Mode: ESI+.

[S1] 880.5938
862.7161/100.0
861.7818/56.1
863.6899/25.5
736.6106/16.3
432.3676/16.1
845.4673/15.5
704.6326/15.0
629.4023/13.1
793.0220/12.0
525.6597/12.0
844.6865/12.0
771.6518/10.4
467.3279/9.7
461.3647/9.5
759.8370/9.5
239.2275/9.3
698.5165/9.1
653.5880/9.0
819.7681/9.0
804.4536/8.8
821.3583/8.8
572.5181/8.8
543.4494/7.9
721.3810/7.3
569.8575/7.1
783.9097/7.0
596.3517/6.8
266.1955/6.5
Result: Tentative composition C45H87NO13P+. Much of the strong signal is not assigned to this ion. It comes off at 1035 s.

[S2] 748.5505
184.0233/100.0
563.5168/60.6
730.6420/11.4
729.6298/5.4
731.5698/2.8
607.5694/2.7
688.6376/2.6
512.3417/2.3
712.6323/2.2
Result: Tentative composition C40H79NO9P+. A better scan would help confirm this. It comes off at 985 s.

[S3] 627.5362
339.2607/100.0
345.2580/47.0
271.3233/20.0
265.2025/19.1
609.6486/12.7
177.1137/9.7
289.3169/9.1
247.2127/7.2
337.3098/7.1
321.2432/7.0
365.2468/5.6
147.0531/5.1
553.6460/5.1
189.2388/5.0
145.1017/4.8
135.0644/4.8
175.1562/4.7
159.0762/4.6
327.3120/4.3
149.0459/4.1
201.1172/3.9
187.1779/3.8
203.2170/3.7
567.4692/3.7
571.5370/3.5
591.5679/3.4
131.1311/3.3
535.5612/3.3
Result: The ion is C41H71O4+. A better scan would help confirm this. Much of the strong signal is not assigned to this ion. It comes off at 990 s.

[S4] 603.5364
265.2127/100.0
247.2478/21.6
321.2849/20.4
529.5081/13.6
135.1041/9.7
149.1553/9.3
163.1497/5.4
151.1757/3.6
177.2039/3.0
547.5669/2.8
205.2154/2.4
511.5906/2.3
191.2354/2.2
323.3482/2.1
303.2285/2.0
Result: Tentative composition C39H71O4+. Much of the strong signal is not assigned to this ion. It comes off at 1035 s.

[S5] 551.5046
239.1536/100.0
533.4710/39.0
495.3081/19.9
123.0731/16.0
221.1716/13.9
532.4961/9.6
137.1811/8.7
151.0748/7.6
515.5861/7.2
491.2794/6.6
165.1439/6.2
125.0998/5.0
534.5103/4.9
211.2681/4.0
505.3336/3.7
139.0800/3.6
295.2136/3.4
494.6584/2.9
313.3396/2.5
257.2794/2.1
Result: The ion is C35H67O4+. A better scan would help confirm this. Much of the strong signal is not assigned to this ion. It comes off at 1001 s.

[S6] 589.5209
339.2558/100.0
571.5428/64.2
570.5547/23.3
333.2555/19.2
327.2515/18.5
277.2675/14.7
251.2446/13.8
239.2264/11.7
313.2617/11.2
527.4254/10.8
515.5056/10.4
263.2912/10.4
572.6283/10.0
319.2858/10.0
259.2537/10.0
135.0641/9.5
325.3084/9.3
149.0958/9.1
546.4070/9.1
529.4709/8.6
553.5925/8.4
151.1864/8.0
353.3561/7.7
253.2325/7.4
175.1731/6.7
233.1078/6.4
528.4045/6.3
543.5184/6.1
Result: Tentative composition C38H69O4+. Much of the strong signal is not assigned to this ion. It comes off at 996 s.

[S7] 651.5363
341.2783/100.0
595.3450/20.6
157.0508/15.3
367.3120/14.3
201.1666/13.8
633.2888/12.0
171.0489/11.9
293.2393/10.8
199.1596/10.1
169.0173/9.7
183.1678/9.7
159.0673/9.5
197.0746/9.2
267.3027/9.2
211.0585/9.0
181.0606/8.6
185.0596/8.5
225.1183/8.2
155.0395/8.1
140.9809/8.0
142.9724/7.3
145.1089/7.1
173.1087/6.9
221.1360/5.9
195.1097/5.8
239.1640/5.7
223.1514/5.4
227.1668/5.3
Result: Tentative composition C43H71O4+. A better scan would help confirm this. Much of the strong signal is not assigned to this ion. It comes off at 1019 s.

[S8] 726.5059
667.4674/100.0 C36H69NaO7P+
666.7869/24.4
543.4841/19.7
665.7357/3.7
Result: Likely formula C38H74NO8P ([M+Na]+, ion C38H74NNaO8P+). Class: Glycerophospholipids. A better scan would help confirm this. It comes off at 1006 s.

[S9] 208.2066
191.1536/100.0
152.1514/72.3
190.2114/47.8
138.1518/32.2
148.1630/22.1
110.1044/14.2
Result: Tentative composition C14H26N+. Much of the strong signal is not assigned to this ion. It comes off at 997 s.

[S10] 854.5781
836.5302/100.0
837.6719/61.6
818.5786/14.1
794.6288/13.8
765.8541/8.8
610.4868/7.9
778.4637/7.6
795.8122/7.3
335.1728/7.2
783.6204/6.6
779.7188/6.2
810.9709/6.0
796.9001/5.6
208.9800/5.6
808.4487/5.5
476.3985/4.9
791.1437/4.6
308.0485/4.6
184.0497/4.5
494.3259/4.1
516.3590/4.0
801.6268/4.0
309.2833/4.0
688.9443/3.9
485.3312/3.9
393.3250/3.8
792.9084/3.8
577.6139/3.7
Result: Tentative composition C43H85NO13P+. Much of the strong signal is not assigned to this ion. It comes off at 1016 s.

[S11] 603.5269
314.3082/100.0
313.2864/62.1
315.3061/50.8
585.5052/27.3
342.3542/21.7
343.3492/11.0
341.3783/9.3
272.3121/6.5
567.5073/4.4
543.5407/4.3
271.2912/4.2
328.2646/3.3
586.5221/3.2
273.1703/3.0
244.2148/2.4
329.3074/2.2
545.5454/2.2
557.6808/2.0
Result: Tentative composition C39H69O4+. What was isolated is the M+2 isotope of that ion. It comes off at 1007 s.

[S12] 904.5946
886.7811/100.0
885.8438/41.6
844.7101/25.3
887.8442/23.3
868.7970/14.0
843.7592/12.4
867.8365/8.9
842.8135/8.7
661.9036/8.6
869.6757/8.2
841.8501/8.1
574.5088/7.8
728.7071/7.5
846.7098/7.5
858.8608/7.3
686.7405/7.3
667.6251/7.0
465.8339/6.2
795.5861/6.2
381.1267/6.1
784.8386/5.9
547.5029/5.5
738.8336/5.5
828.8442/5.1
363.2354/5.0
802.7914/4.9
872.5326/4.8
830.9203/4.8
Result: Tentative composition C47H87NO13P+. Much of the strong signal is not assigned to this ion. It comes off at 1034 s.

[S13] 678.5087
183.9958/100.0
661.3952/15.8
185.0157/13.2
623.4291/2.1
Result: The ion is C36H73NO8P+. It comes off at 985 s.

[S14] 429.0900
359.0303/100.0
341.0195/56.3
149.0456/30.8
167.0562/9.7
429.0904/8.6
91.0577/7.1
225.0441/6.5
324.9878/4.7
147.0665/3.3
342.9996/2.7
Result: Reads as siloxane background ion. It comes off at 1010 s.

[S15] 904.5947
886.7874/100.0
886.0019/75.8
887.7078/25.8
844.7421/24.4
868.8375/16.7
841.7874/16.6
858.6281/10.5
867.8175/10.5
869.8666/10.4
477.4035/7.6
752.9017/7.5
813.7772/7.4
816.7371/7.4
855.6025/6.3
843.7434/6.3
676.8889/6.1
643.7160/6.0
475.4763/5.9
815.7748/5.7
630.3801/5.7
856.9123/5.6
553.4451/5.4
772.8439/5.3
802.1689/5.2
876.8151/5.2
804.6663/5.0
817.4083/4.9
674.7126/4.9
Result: Tentative composition C47H87NO13P+. A better scan would help confirm this. Much of the strong signal is not assigned to this ion. It comes off at 1012 s.

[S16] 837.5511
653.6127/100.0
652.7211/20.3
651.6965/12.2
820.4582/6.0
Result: A weak lead: PS 40:6, C46H78NO10P, [M+H]+. What was isolated is the M+1 isotope of that ion. It comes off at 1025 s.

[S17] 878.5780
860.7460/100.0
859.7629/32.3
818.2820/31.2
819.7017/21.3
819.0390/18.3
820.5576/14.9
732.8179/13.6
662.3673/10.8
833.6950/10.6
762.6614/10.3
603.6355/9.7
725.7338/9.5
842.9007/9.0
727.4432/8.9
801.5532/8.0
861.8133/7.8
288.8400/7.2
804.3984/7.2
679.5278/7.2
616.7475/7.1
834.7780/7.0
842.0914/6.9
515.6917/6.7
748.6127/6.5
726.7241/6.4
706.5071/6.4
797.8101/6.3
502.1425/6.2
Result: Tentative composition C45H85NO13P+. Much of the strong signal is not assigned to this ion. It comes off at 1004 s.

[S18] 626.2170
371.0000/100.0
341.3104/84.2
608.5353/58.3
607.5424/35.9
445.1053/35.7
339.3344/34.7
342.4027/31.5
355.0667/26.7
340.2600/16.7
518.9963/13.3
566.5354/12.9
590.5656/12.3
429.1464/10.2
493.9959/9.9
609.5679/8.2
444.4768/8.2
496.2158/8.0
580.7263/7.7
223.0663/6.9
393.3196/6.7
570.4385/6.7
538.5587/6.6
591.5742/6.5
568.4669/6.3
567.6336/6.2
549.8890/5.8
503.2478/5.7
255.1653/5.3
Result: Reads as siloxane background ion. A better scan would help confirm this. It comes off at 993 s.

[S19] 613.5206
327.2910/100.0 C20H39O3+
613.5147/49.1 C40H69O4+ (precursor)
95.0859/46.5 C7H11+
119.0860/28.2 C9H11+
109.1016/28.1 C8H13+
91.0545/25.0 C7H7+
133.1019/22.3 C10H13+
105.0703/20.4 C8H9+
93.0702/20.3 C7H9+
203.1805/19.5 C15H23+
123.1174/17.2 C9H15+
97.1016/15.0 C7H13+
121.1018/11.8 C9H13+
381.3018/10.6 C23H41O4+
107.0859/10.3 C8H11+
131.0862/10.1 C10H11+
253.2537/9.6 C17H33O+
147.1176/8.7 C11H15+
135.1175/7.9 C10H15+
97.0650/7.5 C6H9O+
117.0703/7.5 C9H9+
171.1174/7.4 C13H15+
137.1331/7.2 C10H17+
111.1173/6.8 C8H15+
145.1017/6.7 C11H13+
175.1488/6.3 C13H19+
269.2275/6.2 C20H29+
161.1335/6.0 C12H17+
Result: Tentative composition C40H69O4+. It comes off at 974 s.

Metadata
Source: Homo sapiens
Acquired on: LTQ Orbitrap Velos
Strain: HEK293T-ACE2
Time: 24 h
Treatment: mock infection
Material: cells
Study: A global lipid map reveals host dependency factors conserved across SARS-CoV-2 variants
